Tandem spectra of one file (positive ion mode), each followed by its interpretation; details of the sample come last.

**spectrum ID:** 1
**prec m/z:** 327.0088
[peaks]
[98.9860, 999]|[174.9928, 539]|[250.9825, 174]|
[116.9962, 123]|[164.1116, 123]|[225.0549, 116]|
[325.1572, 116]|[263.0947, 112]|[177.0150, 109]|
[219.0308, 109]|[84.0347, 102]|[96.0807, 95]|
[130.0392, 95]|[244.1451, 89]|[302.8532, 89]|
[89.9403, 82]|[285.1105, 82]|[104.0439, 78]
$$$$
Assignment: Ion formula probably C15H10Cl2N2NaO+. Retention 230 s.

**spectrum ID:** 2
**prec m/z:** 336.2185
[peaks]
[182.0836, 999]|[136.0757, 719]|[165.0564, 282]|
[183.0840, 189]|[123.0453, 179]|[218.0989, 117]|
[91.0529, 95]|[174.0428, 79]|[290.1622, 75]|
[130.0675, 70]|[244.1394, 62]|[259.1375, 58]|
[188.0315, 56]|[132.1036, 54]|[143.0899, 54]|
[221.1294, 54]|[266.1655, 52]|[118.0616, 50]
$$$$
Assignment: Composition C19H30NO4+; not identified further. This scan alone may not settle the call. Some main peaks are unassigned, so the spectrum may be mixed. Retention 230 s.

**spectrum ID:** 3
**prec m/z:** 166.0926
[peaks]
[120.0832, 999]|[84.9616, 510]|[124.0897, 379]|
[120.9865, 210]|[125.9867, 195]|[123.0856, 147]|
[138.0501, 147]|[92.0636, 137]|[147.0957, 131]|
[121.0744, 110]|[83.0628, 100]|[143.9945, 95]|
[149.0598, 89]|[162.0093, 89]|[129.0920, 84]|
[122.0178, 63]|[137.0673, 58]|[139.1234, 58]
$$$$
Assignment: Neutral losses: HNCO to 123.0856. No confident formula. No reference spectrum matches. Retention 231 s.

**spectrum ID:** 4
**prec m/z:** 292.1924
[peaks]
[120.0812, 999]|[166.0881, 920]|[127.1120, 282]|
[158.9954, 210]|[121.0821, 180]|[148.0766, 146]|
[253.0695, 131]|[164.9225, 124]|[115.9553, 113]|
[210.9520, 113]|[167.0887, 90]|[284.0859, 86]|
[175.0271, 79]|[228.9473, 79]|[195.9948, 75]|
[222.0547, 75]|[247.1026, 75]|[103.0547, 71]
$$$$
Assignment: Composition C17H26NO3+; not identified further. This scan alone may not settle the call. Some main peaks are unassigned, so the spectrum may be mixed. Retention 235 s.

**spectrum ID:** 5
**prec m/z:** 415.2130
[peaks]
[119.0857, 999] C9H11+|[135.0811, 281] C9H11O+|[120.0908, 106]|
[91.0545, 93] C7H7+|[312.8982, 87]|[102.0403, 77]|
[239.0519, 69]|[133.0660, 67]|[116.0682, 60]|
[144.0846, 60]|[350.8613, 60]|[147.0699, 55]|
[185.0075, 55] C7H5O6+|[320.0089, 55]|[387.7031, 51]|
[305.0266, 49]|[185.1302, 47]|[194.9886, 47]
$$$$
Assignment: Ion C24H31O6+, likely [M+H]+ of C24H30O6; structure open. Retention 245 s.

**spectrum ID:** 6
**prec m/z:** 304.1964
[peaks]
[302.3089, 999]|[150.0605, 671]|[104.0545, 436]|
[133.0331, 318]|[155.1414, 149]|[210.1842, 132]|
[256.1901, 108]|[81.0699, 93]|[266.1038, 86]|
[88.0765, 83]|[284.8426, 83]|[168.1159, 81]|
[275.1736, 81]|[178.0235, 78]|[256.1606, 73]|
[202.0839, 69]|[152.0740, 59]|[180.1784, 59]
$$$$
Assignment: Ion formula probably C15H30NO3S+. Some main peaks are unassigned, so the spectrum may be mixed. Retention 254 s.

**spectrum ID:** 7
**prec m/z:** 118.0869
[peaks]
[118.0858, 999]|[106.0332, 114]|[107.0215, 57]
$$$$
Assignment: Ion formula probably C5H12NO2+. This scan alone may not settle the call. Retention 259 s.

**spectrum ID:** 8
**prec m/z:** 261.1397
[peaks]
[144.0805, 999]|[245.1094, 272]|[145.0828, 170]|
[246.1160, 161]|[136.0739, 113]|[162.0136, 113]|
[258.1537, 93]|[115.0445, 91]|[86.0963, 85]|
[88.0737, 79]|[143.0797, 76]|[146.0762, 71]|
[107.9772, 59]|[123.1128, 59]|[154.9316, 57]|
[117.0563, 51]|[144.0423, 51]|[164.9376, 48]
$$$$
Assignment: Small ions: 86.0963 C5H12N+. Tentative formulas, best first: C18H17N2+ 0.24. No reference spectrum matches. Retention 261 s.

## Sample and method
Species: Escherichia coli
Acquired on: maXis 4G
Study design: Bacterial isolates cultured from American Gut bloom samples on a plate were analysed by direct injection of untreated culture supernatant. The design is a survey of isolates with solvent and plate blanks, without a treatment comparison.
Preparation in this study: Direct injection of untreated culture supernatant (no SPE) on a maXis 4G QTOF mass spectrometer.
This injection: setting: American Gut bloom isolates; method: direct injection, maXis 4G; extract: untreated, no SPE; material: culture supernatant
Dataset: AMG Bloom Attack untreated supernatant
